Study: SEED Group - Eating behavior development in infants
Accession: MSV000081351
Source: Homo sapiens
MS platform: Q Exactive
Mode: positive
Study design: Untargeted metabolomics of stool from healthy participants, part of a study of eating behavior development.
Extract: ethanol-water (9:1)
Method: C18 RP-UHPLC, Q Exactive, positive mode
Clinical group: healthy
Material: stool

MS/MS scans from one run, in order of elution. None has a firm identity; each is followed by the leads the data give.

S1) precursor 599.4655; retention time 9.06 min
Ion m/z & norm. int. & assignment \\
59.050 & 10 & C3H7O+ \\
67.055 & 2 & C5H7+ \\
69.070 & 2 & C5H9+ \\
77.909 & 1 &  \\
80.884 & 2 &  \\
81.070 & 6 & C6H9+ \\
83.086 & 2 & C6H11+ \\
89.060 & 7 &  \\
91.926 & 2 &  \\
95.086 & 4 & C7H11+ \\
97.101 & 2 & C7H13+ \\
145.944 & 2 &  \\
171.139 & 8 & C10H19O2+ \\
195.100 & 3 & C9H16NaO3+ \\
227.201 & 4 & C14H27O2+ \\
255.232 & 4 & C16H31O2+ \\
283.264 & 4 & C18H35O2+ \\
285.267 & 2 &  \\
321.241 & 4 & C18H34NaO3+ \\
566.373 & 13 &  \\
599.465 & 100 & precursor \\
Call: Best ion formula, uncertain: C36H64NaO5+. Another ion of the same compound would help confirm this.

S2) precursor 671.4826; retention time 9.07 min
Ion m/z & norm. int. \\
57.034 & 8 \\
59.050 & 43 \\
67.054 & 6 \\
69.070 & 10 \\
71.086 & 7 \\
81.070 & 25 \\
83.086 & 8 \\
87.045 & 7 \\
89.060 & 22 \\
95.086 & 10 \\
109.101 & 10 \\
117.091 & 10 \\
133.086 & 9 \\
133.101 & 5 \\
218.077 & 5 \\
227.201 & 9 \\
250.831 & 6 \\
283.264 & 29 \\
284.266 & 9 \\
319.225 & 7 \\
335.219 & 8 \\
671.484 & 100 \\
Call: Low-mass fragments fit 117.091 C6H13O2+, 109.101 C8H13+, 95.086 C7H11+, 89.060 C4H9O2+, 87.045 C4H7O2+, 83.086 C6H11+, 81.070 C6H9+, 71.086 C5H11+, 69.070 C5H9+, 67.054 C5H7+, 59.050 C3H7O+, 57.034 C3H5O+. No formula scored well. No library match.

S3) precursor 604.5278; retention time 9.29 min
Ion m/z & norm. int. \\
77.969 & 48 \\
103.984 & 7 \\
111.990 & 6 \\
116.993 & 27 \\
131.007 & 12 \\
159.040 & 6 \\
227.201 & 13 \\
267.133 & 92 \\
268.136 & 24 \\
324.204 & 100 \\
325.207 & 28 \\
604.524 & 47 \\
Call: Ion formula C36H71NNaO4+; adduct and structure open. Another ion of the same compound would help confirm this.

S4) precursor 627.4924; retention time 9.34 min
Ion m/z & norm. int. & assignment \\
59.050 & 42 & C3H7O+ \\
60.045 & 24 & C2H6NO+ \\
81.070 & 24 & C6H9+ \\
83.086 & 10 & C6H11+ \\
86.060 & 28 & C4H8NO+ \\
95.086 & 16 & C7H11+ \\
106.050 & 65 & C3H8NO3+ \\
109.101 & 7 & C8H13+ \\
116.035 & 8 & C4H6NO3+ \\
145.061 & 100 & C5H9N2O3+ \\
223.207 & 26 & C15H27O+ \\
227.200 & 7 & C14H27O2+ \\
237.221 & 72 & C16H29O+ \\
238.225 & 10 &  \\
266.246 & 10 &  \\
280.226 & 12 & C17H30NO2+ \\
283.263 & 28 & C18H35O2+ \\
294.242 & 49 & C18H32NO2+ \\
316.249 & 7 & C17H34NO4+ \\
381.277 & 16 &  \\
397.918 & 8 &  \\
399.286 & 14 & C21H39N2O5+ \\
Call: Ion C35H67N2O7+, likely [M+H]+ of C35H66N2O7; structure open. Likely class: Carboxylic acids and derivatives.
Possible structures for C35H66N2O7 [M+H]+ (probability): 0.09 CCCCCCCCCCCCCCC(=O)OC(CCCCCCC)CCCCCCC(=O)NCC(=O)NC(CO)C(=O)O; 0.05 NAGlySer 14:0/16:0, CCCCCCCCCCCCCC(=O)OC(CCCCCCCC)CCCCCCC(=O)NCC(=O)NC(CO)C(=O)O; 0.03 CC(C)CCCCCCCCCCC(=O)OC(CCCCCCCCCCC(C)C)CC(=O)NCC(=O)NC(CO)C(=O)O (in silico); 0.83 something else

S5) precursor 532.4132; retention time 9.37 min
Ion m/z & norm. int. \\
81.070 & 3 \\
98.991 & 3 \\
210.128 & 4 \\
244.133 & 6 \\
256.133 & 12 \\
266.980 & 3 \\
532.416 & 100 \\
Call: Low-mass fragments fit 81.070 C6H9+. Tentative formulas, best first: C36H54NO2+ (74% of fragment height). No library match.

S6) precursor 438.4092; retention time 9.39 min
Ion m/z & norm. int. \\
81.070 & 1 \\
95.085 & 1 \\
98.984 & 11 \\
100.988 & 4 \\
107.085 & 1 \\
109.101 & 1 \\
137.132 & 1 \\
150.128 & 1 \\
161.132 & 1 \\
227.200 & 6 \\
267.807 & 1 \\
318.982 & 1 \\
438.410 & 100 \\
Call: Low-mass fragments fit 161.132 C12H17+, 150.128 C10H16N+, 109.101 C8H13+, 107.085 C8H11+, 81.070 C6H9+. No formula scored well. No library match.
